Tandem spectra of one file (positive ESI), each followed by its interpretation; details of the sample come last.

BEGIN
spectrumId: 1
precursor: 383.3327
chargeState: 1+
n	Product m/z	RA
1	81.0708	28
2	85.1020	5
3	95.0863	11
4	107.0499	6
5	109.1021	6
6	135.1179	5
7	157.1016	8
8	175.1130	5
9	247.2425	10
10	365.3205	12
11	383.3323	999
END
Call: [M+H]+ of C27H42O; best candidate, uncertain: 3,5-cholestadien-7-one, CC(C)CCCC(C)C1CCC2C3C(=O)C=C4C=CCCC4(C)C3CCC12C. Likely class: Steroids and steroid derivatives. It comes off at 803 s. Collision energy 25.
Annotated peaks: m/z 383.3323 C27H43O+ (precursor); m/z 175.1130 C12H15O+; m/z 157.1016 C12H13+; m/z 135.1179 C10H15+; m/z 109.1021 C8H13+; m/z 107.0499 C7H7O+; m/z 95.0863 C7H11+; m/z 85.1020 C6H13+; m/z 81.0708 C6H9+
Possible structures (probability): 3,5-cholestadien-7-one, CC(C)CCCC(C)C1CCC2C3C(=O)C=C4C=CCCC4(C)C3CCC12C as [M+H]+ (0.50); CC(C)CCCC(C)C1CCC2C3=CC=C4CC(=O)CCC4(C)C3CCC21C as [M+H]+ (0.13); 7-Oxocholesterol, CC(C)CCCC(C)C1CCC2C3C(=O)C=C4CC(O)CCC4(C)C3CCC12C as [M+H-H2O]+ (0.04); CC(C)CCCC(C)C1CCC2C3C(C=O)=C4C=CCCC4(C)C3CCC12C as [M+H]+ (0.04); other (0.29)

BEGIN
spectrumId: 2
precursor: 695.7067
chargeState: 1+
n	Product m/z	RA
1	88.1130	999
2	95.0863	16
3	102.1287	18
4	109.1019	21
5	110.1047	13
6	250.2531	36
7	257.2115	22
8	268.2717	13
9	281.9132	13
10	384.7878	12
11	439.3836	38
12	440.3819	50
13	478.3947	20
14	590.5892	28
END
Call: Tentatively the lipid Cer 44:1;O2 (C44H87NO3, [M+NH4]+). This scan alone may not settle the call. It comes off at 803 s. Collision energy 25.
Annotated peaks: m/z 88.1130 C5H14N+

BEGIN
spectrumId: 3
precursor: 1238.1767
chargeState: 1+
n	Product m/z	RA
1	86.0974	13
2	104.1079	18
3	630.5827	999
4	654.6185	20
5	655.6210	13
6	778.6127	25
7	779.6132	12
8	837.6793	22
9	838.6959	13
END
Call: The ion is C78H154N2NaO6+. Another ion of the same compound would help confirm this. Much of the strong signal is not assigned to this ion. It comes off at 804 s. Collision energy 25.

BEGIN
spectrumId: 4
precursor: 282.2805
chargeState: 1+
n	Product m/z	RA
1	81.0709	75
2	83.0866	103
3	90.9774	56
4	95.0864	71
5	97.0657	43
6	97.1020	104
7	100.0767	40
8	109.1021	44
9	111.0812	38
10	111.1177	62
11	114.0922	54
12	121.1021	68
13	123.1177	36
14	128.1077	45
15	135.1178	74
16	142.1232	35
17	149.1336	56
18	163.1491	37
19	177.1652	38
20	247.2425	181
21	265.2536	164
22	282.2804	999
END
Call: The ion is C18H36NO+. It comes off at 804 s. Collision energy 25.
Annotated peaks: m/z 282.2804 C18H36NO+ (precursor); m/z 149.1336 C11H17+ (loss of C7H19NO); m/z 142.1232 C8H16NO+ (loss of C10H20); m/z 135.1178 C10H15+ (loss of C8H21NO); m/z 128.1077 C7H14NO+ (loss of C11H22); m/z 123.1177 C9H15+ (loss of C9H21NO); m/z 121.1021 C9H13+ (loss of C9H23NO); m/z 114.0922 C6H12NO+ (loss of C12H24); m/z 111.1177 C8H15+ (loss of C10H21NO); m/z 111.0812 C7H11O+ (loss of C11H25N); m/z 109.1021 C8H13+ (loss of C10H23NO); m/z 100.0767 C5H10NO+ (loss of C13H26); m/z 97.1020 C7H13+ (loss of C11H23NO); m/z 97.0657 C6H9O+ (loss of C12H27N); m/z 95.0864 C7H11+ (loss of C11H25NO); m/z 83.0866 C6H11+ (loss of C12H25NO); m/z 81.0709 C6H9+

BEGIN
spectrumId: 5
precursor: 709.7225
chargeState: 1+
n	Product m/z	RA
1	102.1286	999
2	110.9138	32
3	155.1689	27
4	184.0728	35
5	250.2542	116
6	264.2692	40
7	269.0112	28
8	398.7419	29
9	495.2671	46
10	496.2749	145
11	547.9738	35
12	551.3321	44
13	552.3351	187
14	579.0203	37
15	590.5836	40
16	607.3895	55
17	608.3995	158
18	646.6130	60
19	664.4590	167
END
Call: Small ions: 102.1286 C6H16N+. Tentative formulas, best first: C45H93N2O3+ 0.09. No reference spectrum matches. It comes off at 804 s. Collision energy 25.

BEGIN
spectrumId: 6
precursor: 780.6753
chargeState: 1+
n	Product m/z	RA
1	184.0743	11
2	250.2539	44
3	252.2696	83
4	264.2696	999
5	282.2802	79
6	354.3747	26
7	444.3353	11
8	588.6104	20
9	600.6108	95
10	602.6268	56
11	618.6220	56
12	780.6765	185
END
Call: The ion is C47H90NO7+. It comes off at 804 s. Collision energy 25.

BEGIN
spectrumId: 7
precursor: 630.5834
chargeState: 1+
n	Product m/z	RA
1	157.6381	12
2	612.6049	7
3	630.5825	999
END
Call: The ion is C39H77NNaO3+. Another ion of the same compound would help confirm this. It comes off at 806 s. Collision energy 25.

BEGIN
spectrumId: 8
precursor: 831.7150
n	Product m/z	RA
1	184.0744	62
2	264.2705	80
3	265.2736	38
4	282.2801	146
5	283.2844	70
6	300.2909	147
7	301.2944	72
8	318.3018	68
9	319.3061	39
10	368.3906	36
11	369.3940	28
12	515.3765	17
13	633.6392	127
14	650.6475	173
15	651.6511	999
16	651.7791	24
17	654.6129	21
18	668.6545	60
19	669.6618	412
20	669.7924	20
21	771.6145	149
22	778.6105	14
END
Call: [M+H]+ of HexCer 42:0;O3, C48H95NO9. The selected precursor is its M+1 isotope peak. It comes off at 806 s. Collision energy 25.

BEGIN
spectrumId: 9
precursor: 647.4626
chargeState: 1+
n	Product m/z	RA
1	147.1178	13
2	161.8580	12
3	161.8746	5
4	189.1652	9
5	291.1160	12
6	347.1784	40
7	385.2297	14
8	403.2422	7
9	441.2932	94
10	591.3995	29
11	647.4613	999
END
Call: The ion is C42H64O3P+. It comes off at 807 s. Collision energy 25.

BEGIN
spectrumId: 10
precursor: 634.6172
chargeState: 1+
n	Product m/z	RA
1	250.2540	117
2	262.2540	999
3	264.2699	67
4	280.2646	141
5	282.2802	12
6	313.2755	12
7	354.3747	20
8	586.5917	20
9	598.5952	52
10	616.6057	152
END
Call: The ion is C41H80NO3+. It comes off at 807 s. Collision energy 25.

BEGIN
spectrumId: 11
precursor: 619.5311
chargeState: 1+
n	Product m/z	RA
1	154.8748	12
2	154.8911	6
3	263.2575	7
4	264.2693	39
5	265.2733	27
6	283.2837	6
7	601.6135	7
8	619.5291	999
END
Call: The ion is C37H72NaO5+. This scan alone may not settle the call. It comes off at 807 s. Collision energy 25.

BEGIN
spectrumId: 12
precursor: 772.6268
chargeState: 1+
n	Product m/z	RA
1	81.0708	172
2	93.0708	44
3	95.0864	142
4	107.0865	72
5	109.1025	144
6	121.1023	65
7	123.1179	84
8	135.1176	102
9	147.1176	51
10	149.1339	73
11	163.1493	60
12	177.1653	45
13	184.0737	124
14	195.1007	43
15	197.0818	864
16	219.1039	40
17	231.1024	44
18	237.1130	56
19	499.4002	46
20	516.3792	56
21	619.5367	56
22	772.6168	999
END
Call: Best ion formula, uncertain: C51H82NO4+. It comes off at 808 s. Collision energy 25.
Annotated peaks: m/z 219.1039 C13H15O3+; m/z 197.0818 C10H13O4+; m/z 184.0737 C9H12O4+•; m/z 177.1653 C13H21+; m/z 163.1493 C12H19+; m/z 149.1339 C11H17+; m/z 147.1176 C11H15+; m/z 135.1176 C10H15+; m/z 123.1179 C9H15+; m/z 121.1023 C9H13+; m/z 109.1025 C8H13+; m/z 107.0865 C8H11+; m/z 95.0864 C7H11+; m/z 93.0708 C7H9+; m/z 81.0708 C6H9+
Possible structures for C51H78O4 [M+NH4]+ (probability): C=CCC(C)=CCCC(C)=CCCC(C)=CCCC(C)=CCCC(C)=CCCC(C)=CCCC(C)=CCCC(C)=CCc1c(C)c(O)c(OC)c(OC)c1O (in silico) (0.17); other (0.83)

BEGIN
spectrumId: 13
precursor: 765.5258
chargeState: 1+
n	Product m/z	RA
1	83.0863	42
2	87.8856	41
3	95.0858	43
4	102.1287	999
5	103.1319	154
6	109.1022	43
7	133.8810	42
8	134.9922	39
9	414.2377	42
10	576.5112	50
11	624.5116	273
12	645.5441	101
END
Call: Tentatively the lipid PE 38:6 (C43H74NO8P, [M+H]+). The selected precursor is its M+1 isotope peak. It comes off at 808 s. Collision energy 25.

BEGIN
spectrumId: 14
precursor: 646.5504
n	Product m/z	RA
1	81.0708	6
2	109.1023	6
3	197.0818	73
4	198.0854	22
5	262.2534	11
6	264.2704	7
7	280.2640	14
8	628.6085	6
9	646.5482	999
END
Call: Best ion formula, uncertain: C39H74NaO5+. It comes off at 809 s. Collision energy 25.

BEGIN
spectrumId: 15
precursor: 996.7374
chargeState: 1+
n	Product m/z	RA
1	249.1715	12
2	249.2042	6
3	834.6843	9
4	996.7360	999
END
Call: Best ion formula, uncertain: C54H103NNaO13+. Likely class: Sphingolipids. It comes off at 809 s. Collision energy 25.
Annotated peaks: m/z 996.7360 C54H103NNaO13+ (precursor); m/z 834.6843 C48H93NNaO8+ (loss of C6H10O5); m/z 249.1715 C12H25O5+

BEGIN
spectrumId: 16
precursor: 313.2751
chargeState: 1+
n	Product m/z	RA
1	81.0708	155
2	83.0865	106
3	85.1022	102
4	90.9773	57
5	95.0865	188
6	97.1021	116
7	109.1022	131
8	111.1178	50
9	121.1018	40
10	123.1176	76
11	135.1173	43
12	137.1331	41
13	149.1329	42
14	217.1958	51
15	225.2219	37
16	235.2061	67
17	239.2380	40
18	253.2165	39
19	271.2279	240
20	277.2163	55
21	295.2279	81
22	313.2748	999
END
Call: The ion is C19H37O3+. May be an in-source fragment. It comes off at 809 s. Collision energy 25.
Annotated peaks: m/z 313.2748 C19H37O3+ (precursor); m/z 239.2380 C16H31O+ (loss of C3H6O2); m/z 149.1329 C11H17+ (loss of C8H20O3); m/z 137.1331 C10H17+ (loss of C9H20O3); m/z 135.1173 C10H15+ (loss of C9H22O3); m/z 123.1176 C9H15+ (loss of C10H22O3); m/z 121.1018 C9H13+ (loss of C10H24O3); m/z 111.1178 C8H15+; m/z 109.1022 C8H13+; m/z 97.1021 C7H13+; m/z 95.0865 C7H11+; m/z 85.1022 C6H13+; m/z 83.0865 C6H11+; m/z 81.0708 C6H9+

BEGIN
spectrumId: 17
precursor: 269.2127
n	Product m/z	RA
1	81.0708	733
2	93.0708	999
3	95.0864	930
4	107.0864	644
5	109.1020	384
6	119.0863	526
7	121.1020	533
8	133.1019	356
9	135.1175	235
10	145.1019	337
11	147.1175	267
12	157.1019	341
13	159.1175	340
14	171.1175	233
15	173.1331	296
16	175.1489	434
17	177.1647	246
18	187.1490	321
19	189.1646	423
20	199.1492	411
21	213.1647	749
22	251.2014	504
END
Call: Best ion formula, uncertain: C16H29O3+. The spectrum may be mixed. It comes off at 809 s. Collision energy 25.
Annotated peaks: m/z 199.1492 C15H19+ (loss of CH10O3); m/z 189.1646 C14H21+ (loss of C2H8O3); m/z 187.1490 C14H19+ (loss of C2H10O3); m/z 177.1647 C13H21+ (loss of C3H8O3); m/z 175.1489 C13H19+ (loss of C3H10O3); m/z 173.1331 C13H17+ (loss of C3H12O3); m/z 171.1175 C13H15+ (loss of C3H14O3); m/z 147.1175 C11H15+ (loss of C5H14O3); m/z 145.1019 C11H13+ (loss of C5H16O3); m/z 135.1175 C10H15+ (loss of C6H14O3); m/z 133.1019 C10H13+ (loss of C6H16O3); m/z 121.1020 C9H13+ (loss of C7H16O3); m/z 119.0863 C9H11+ (loss of C7H18O3); m/z 109.1020 C8H13+ (loss of C8H16O3); m/z 107.0864 C8H11+ (loss of C8H18O3); m/z 95.0864 C7H11+ (loss of C9H18O3); m/z 93.0708 C7H9+ (loss of C9H20O3); m/z 81.0708 C6H9+ (loss of C10H20O3)

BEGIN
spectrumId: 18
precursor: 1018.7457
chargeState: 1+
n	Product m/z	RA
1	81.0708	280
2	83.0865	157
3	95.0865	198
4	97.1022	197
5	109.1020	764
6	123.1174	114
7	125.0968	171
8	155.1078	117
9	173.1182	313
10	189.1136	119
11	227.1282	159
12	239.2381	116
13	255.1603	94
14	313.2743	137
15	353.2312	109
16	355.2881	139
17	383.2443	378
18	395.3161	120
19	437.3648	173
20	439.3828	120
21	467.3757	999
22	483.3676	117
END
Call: Small ions: 155.1078 C9H15O2+, 123.1174 C9H15+, 109.1020 C8H13+, 97.1022 C7H13+, 95.0865 C7H11+, 83.0865 C6H11+, 81.0708 C6H9+. No formula scored well. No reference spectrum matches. It comes off at 810 s. Collision energy 25.

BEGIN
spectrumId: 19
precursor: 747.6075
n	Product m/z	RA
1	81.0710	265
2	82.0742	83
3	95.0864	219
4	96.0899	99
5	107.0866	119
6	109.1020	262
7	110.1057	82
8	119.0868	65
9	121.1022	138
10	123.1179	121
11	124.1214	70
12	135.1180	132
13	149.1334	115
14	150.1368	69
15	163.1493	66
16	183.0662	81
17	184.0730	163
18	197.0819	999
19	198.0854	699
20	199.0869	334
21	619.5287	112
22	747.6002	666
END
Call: Small ions: 163.1493 C12H19+, 149.1334 C11H17+, 135.1180 C10H15+, 123.1179 C9H15+, 121.1022 C9H13+, 119.0868 C9H11+, 109.1020 C8H13+, 107.0866 C8H11+, 95.0864 C7H11+, 81.0710 C6H9+. No formula scored well. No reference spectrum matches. It comes off at 810 s. Collision energy 25.

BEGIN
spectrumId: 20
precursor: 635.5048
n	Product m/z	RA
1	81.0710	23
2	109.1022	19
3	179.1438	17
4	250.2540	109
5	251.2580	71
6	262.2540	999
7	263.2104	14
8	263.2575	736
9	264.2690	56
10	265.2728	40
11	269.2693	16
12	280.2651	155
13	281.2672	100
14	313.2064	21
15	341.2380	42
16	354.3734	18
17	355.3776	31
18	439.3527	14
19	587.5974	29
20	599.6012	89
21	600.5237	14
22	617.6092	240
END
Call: The ion is C37H72KO5+. Another ion of the same compound would help confirm this. Much of the strong signal is not assigned to this ion. The spectrum may be mixed. It comes off at 811 s. Collision energy 25.

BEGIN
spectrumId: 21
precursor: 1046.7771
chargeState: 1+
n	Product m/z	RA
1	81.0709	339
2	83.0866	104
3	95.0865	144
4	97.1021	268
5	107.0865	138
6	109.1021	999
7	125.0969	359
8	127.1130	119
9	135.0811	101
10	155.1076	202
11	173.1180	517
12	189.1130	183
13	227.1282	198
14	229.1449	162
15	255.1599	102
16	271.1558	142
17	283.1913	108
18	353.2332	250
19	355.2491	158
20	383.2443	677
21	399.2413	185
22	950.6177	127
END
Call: Small ions: 127.1130 C8H15O+, 125.0969 C8H13O+, 109.1021 C8H13+, 107.0865 C8H11+, 97.1021 C7H13+, 95.0865 C7H11+, 83.0866 C6H11+, 81.0709 C6H9+. No formula scored well. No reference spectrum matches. It comes off at 811 s. Collision energy 25.

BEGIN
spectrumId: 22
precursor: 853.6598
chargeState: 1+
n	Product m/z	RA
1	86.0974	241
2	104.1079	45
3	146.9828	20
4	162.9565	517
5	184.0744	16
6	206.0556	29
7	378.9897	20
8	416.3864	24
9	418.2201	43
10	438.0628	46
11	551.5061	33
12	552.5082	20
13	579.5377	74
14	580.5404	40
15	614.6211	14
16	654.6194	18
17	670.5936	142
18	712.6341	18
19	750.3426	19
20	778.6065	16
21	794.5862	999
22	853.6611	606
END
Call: Likely the lipid SM 42:1;O2 (C47H95N2O6P, [M+K]+). Another ion of the same compound would help confirm this. It comes off at 812 s. Collision energy 25.
Annotated peaks: m/z 853.6611 C47H95KN2O6P+ (precursor); m/z 794.5862 C44H86KNO6P+ (loss of C3H9N); m/z 162.9565 C2H5KO4P+; m/z 104.1079 C5H14NO+; m/z 86.0974 C5H12N+

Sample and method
Instrument: Thermo Q Exactive Plus Orbitrap
This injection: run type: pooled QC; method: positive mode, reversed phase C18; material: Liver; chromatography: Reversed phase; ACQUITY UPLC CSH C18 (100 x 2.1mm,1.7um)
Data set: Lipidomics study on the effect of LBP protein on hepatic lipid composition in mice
